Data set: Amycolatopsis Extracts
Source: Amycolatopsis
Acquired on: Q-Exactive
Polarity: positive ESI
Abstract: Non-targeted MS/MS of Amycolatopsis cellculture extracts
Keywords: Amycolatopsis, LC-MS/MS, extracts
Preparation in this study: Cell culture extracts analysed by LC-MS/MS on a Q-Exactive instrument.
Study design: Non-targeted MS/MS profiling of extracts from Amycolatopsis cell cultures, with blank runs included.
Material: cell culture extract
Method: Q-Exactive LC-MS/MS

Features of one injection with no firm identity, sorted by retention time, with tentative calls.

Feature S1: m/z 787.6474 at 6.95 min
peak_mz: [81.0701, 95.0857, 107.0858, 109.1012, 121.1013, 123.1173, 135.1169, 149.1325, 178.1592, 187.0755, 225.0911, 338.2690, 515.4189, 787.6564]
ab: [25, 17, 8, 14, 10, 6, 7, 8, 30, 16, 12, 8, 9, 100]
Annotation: Fragments with one fitting formula: 149.1325 C11H17+, 135.1169 C10H15+, 123.1173 C9H15+, 121.1013 C9H13+, 109.1012 C8H13+, 107.0858 C8H11+, 95.0857 C7H11+, 81.0701 C6H9+.

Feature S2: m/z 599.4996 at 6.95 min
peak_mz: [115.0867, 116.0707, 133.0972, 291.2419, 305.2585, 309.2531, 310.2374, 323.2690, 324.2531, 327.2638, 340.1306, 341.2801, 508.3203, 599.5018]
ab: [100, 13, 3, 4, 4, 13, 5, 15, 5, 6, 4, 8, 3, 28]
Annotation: Ion C34H67N2O6+, likely [M+H]+ of C34H66N2O6; structure open. Class: Carboxylic acids and derivatives.
Peak formulas, by exact mass: 115.0867: C5H11N2O+; 116.0707: C5H10NO2+; 309.2531: C18H33N2O2+; 310.2374: C18H32NO3+; 323.2690: C19H35N2O2+; 324.2531: C19H34NO3+; 327.2638: C18H35N2O3+; 341.2801: C19H37N2O3+; 599.5018: C34H67N2O6+ (precursor)

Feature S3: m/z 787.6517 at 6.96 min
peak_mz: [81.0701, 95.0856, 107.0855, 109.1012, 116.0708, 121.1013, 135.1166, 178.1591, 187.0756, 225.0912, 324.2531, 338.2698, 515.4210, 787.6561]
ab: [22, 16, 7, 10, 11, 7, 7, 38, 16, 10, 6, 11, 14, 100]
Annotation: Fragments with one fitting formula: 135.1166 C10H15+, 121.1013 C9H13+, 116.0708 C5H10NO2+, 109.1012 C8H13+, 107.0855 C8H11+, 95.0856 C7H11+, 81.0701 C6H9+.

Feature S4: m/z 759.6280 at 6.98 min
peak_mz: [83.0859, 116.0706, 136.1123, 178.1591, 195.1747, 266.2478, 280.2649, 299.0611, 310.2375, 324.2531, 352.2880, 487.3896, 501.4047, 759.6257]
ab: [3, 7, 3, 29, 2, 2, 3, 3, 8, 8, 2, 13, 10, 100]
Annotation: Fragments with one fitting formula: 136.1123 C9H14N+, 116.0706 C5H10NO2+, 83.0859 C6H11+.

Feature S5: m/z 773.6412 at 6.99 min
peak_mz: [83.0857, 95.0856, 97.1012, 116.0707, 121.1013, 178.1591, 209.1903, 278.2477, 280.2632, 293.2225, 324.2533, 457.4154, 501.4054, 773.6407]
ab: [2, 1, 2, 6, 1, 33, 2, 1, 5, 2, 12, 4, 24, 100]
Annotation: Fragments with one fitting formula: 116.0707 C5H10NO2+, 97.1012 C7H13+, 83.0857 C6H11+.

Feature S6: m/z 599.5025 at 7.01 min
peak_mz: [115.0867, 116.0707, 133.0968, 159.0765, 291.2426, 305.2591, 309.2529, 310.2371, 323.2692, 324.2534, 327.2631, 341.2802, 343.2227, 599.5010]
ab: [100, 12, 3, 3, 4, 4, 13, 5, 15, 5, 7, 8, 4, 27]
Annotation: Ion C34H67N2O6+, likely [M+H]+ of C34H66N2O6; structure open.
Peak formulas, by exact mass: 115.0867: C5H11N2O+; 116.0707: C5H10NO2+; 309.2529: C18H33N2O2+; 310.2371: C18H32NO3+; 323.2692: C19H35N2O2+; 324.2534: C19H34NO3+; 327.2631: C18H35N2O3+; 341.2802: C19H37N2O3+; 599.5010: C34H67N2O6+ (precursor)

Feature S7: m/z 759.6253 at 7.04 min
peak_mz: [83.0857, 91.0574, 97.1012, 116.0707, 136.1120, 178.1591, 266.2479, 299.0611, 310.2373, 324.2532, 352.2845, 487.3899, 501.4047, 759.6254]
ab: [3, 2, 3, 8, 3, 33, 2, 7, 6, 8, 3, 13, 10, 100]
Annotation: Tentative composition C46H83N2O6+. Another ion of the same compound would help confirm this.
Peak formulas, by exact mass: 83.0857: C6H11+; 97.1012: C7H13+; 116.0707: C5H10NO2+; 136.1120: C9H14N+; 178.1591: C12H20N+; 266.2479: C17H32NO+; 310.2373: C18H32NO3+; 324.2532: C19H34NO3+; 352.2845: C21H38NO3+; 487.3899: C30H51N2O3+; 501.4047: C31H53N2O3+; 759.6254: C46H83N2O6+ (precursor)

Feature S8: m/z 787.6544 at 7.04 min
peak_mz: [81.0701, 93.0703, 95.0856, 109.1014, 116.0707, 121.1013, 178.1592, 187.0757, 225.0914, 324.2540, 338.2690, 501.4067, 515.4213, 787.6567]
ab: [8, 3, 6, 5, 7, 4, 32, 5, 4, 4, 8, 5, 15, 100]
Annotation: Fragments with one fitting formula: 121.1013 C9H13+, 116.0707 C5H10NO2+, 109.1014 C8H13+, 95.0856 C7H11+, 93.0703 C7H9+, 81.0701 C6H9+.

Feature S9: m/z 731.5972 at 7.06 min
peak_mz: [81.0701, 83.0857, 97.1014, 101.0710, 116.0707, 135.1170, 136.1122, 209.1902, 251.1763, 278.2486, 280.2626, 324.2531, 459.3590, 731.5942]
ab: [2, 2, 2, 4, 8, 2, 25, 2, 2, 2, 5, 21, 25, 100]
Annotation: Fragments with one fitting formula: 136.1122 C9H14N+, 135.1170 C10H15+, 116.0707 C5H10NO2+, 101.0710 C4H9N2O+, 97.1014 C7H13+, 83.0857 C6H11+, 81.0701 C6H9+.

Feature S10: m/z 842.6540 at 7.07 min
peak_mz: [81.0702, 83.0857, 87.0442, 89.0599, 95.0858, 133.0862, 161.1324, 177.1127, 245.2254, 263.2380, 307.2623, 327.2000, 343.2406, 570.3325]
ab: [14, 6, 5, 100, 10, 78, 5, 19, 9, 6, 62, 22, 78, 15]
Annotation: Fragments with one fitting formula: 133.0862 C6H13O3+, 95.0858 C7H11+, 89.0599 C4H9O2+, 87.0442 C4H7O2+, 83.0857 C6H11+, 81.0702 C6H9+. Often a marker: 133.0862 (polyethylene glycol unit), 89.0599 (polyethylene glycol unit); isomers are possible.

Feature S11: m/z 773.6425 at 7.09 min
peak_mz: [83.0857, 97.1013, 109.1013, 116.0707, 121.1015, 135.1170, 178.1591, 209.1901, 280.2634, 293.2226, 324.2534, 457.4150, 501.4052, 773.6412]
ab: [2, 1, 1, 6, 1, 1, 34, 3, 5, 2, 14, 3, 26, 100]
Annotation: Fragments with one fitting formula: 116.0707 C5H10NO2+, 83.0857 C6H11+.

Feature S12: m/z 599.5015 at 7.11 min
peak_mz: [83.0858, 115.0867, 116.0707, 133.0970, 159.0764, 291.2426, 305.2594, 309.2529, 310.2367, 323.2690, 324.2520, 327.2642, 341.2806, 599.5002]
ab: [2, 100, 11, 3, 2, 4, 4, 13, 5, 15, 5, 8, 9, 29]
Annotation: Ion C34H67N2O6+, likely [M+H]+ of C34H66N2O6; structure open.
Peak formulas, by exact mass: 115.0867: C5H11N2O+; 116.0707: C5H10NO2+; 309.2529: C18H33N2O2+; 310.2367: C18H32NO3+; 323.2690: C19H35N2O2+; 324.2520: C19H34NO3+; 327.2642: C18H35N2O3+; 341.2806: C19H37N2O3+; 599.5002: C34H67N2O6+ (precursor)

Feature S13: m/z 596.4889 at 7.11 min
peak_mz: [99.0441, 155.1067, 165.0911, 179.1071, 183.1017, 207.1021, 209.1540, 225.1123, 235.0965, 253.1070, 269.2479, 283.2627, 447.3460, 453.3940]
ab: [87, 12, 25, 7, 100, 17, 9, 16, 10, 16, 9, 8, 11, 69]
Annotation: Ion C35H66NO6+, likely [M+NH4]+ of C35H62O6; structure open.
Peak formulas, by exact mass: 99.0441: C5H7O2+; 155.1067: C9H15O2+; 165.0911: C10H13O2+; 179.1071: C11H15O2+; 183.1017: C10H15O3+; 207.1021: C12H15O3+; 209.1540: C13H21O2+; 225.1123: C12H17O4+; 235.0965: C13H15O4+; 253.1070: C13H17O5+; 269.2479: C17H33O2+; 283.2627: C18H35O2+; 453.3940: C28H53O4+

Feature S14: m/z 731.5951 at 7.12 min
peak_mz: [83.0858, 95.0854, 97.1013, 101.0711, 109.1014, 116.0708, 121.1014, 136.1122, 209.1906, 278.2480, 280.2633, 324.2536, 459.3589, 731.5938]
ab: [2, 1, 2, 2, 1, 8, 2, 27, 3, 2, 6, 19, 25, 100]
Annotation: Fragments with one fitting formula: 136.1122 C9H14N+, 121.1014 C9H13+, 116.0708 C5H10NO2+, 109.1014 C8H13+, 101.0711 C4H9N2O+, 97.1013 C7H13+, 95.0854 C7H11+, 83.0858 C6H11+. Candidate ion formulas, none certain: C44H79N2O6+ (100% of fragment height).

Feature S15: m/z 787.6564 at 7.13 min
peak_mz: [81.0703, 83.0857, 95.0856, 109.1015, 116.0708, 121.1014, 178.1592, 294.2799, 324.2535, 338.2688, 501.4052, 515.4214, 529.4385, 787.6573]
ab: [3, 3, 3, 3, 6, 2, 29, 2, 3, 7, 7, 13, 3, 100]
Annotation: Fragments with one fitting formula: 121.1014 C9H13+, 116.0708 C5H10NO2+, 109.1015 C8H13+, 95.0856 C7H11+, 83.0857 C6H11+, 81.0703 C6H9+.

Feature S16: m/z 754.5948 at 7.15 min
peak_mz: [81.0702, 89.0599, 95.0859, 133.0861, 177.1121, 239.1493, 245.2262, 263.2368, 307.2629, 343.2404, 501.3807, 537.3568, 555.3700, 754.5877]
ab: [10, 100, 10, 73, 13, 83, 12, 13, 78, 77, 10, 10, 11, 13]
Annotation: Fragments with one fitting formula: 133.0861 C6H13O3+, 95.0859 C7H11+, 89.0599 C4H9O2+, 81.0702 C6H9+. Often a marker: 133.0861 (polyethylene glycol unit), 89.0599 (polyethylene glycol unit); isomers are possible.

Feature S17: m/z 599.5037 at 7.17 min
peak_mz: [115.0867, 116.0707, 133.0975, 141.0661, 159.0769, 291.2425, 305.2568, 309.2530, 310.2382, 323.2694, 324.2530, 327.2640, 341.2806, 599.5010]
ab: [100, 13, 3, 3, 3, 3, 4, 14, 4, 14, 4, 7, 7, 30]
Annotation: Ion C34H67N2O6+, likely [M+H]+ of C34H66N2O6; structure open. Class: Carboxylic acids and derivatives.
Peak formulas, by exact mass: 115.0867: C5H11N2O+; 116.0707: C5H10NO2+; 309.2530: C18H33N2O2+; 310.2382: C18H32NO3+; 323.2694: C19H35N2O2+; 324.2530: C19H34NO3+; 327.2640: C18H35N2O3+; 341.2806: C19H37N2O3+; 599.5010: C34H67N2O6+ (precursor)

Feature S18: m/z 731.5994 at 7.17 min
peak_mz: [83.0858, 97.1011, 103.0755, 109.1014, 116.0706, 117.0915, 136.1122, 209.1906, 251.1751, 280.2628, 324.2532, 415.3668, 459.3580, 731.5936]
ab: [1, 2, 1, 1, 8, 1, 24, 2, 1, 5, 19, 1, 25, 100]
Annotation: Fragments with one fitting formula: 136.1122 C9H14N+, 116.0706 C5H10NO2+, 97.1011 C7H13+, 83.0858 C6H11+.

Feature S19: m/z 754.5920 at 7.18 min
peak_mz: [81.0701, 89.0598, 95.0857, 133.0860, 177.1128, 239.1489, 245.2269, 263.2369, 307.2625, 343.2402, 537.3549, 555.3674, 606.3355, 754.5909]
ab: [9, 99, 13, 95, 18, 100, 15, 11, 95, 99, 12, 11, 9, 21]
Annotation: Fragments with one fitting formula: 95.0857 C7H11+, 89.0598 C4H9O2+, 81.0701 C6H9+. Often a marker: 89.0598 (polyethylene glycol unit); isomers are possible.

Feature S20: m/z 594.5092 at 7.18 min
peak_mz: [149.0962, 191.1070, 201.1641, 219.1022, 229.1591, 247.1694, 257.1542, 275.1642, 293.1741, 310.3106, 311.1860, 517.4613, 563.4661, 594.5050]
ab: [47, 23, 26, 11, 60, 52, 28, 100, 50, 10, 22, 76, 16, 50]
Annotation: Ion C36H68NO5+, likely [M+NH4]+ of C36H64O5; structure open.
Peak formulas, by exact mass: 149.0962: C10H13O+; 191.1070: C12H15O2+; 201.1641: C15H21+; 219.1022: C13H15O3+; 229.1591: C16H21O+; 247.1694: C16H23O2+; 257.1542: C17H21O2+; 275.1642: C17H23O3+; 293.1741: C17H25O4+; 310.3106: C20H40NO+; 311.1860: C17H27O5+; 517.4613: C34H61O3+; 563.4661: C35H63O5+; 594.5050: C36H68NO5+ (precursor)

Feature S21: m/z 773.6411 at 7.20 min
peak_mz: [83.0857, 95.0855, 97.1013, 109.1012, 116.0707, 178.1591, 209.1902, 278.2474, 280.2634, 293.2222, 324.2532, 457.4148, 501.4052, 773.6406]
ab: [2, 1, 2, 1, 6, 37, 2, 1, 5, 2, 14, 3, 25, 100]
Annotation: Fragments with one fitting formula: 116.0707 C5H10NO2+, 83.0857 C6H11+.

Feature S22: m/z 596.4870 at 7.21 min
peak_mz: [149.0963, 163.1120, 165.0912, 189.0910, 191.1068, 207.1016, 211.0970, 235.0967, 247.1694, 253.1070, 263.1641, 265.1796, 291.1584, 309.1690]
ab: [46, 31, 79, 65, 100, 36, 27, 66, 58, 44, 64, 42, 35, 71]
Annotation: Tentative composition C35H66NO6+. A better scan would help confirm this.
Peak formulas, by exact mass: 149.0963: C10H13O+; 163.1120: C11H15O+; 165.0912: C10H13O2+; 189.0910: C12H13O2+; 191.1068: C12H15O2+; 207.1016: C12H15O3+; 211.0970: C11H15O4+; 235.0967: C13H15O4+; 247.1694: C16H23O2+; 253.1070: C13H17O5+; 263.1641: C16H23O3+; 265.1796: C16H25O3+; 291.1584: C17H23O4+; 309.1690: C17H25O5+

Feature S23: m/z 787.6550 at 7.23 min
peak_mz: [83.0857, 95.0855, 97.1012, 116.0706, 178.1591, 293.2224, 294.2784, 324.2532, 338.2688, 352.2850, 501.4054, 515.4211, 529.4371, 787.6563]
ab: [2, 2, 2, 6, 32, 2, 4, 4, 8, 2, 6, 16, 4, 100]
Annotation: Fragments with one fitting formula: 116.0706 C5H10NO2+, 97.1012 C7H13+, 95.0855 C7H11+, 83.0857 C6H11+.

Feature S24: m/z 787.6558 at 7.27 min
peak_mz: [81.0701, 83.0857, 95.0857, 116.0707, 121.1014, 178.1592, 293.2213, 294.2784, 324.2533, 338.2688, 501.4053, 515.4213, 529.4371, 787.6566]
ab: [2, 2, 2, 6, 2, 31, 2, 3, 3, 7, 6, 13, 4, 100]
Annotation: Fragments with one fitting formula: 121.1014 C9H13+, 116.0707 C5H10NO2+, 95.0857 C7H11+, 83.0857 C6H11+, 81.0701 C6H9+.

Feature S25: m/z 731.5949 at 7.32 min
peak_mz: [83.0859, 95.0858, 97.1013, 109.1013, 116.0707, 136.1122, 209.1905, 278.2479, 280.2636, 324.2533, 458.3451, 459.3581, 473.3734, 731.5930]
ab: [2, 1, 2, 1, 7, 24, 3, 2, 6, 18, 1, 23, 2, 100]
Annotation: Fragments with one fitting formula: 136.1122 C9H14N+, 116.0707 C5H10NO2+, 97.1013 C7H13+, 83.0859 C6H11+. Candidate ion formulas, none certain: C44H79N2O6+ (97% of fragment height).

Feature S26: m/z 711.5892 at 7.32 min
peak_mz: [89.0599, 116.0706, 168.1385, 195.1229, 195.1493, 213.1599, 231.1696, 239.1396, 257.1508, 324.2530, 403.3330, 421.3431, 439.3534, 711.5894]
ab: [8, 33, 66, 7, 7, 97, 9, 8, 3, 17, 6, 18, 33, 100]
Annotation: Tentative composition C41H79N2O7+.
Peak formulas, by exact mass: 116.0706: C5H10NO2+; 168.1385: C10H18NO+; 195.1229: C8H19O5+; 195.1493: C11H19N2O+; 213.1599: C11H21N2O2+; 231.1696: C11H23N2O3+; 239.1396: C12H19N2O3+; 324.2530: C19H34NO3+; 421.3431: C25H45N2O3+; 439.3534: C25H47N2O4+; 711.5894: C41H79N2O7+ (precursor)

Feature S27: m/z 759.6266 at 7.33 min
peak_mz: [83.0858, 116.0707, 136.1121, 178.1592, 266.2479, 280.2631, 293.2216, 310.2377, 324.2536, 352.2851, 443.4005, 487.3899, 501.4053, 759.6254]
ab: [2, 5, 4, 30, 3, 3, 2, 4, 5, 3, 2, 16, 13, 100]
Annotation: Fragments with one fitting formula: 136.1121 C9H14N+, 116.0707 C5H10NO2+, 83.0858 C6H11+. Candidate ion formulas, none certain: C46H83N2O6+ (100% of fragment height).

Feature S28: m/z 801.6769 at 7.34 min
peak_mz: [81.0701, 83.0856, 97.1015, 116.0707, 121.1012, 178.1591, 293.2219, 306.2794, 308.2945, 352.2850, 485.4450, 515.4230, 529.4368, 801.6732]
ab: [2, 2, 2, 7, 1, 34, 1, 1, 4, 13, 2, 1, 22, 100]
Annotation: Fragments with one fitting formula: 116.0707 C5H10NO2+, 97.1015 C7H13+, 83.0856 C6H11+, 81.0701 C6H9+.

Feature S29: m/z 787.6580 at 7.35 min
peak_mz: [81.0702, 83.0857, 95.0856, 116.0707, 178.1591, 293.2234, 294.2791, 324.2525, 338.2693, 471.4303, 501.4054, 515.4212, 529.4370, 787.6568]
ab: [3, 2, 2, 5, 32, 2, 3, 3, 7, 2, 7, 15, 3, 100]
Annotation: Fragments with one fitting formula: 116.0707 C5H10NO2+, 95.0856 C7H11+, 83.0857 C6H11+, 81.0702 C6H9+.
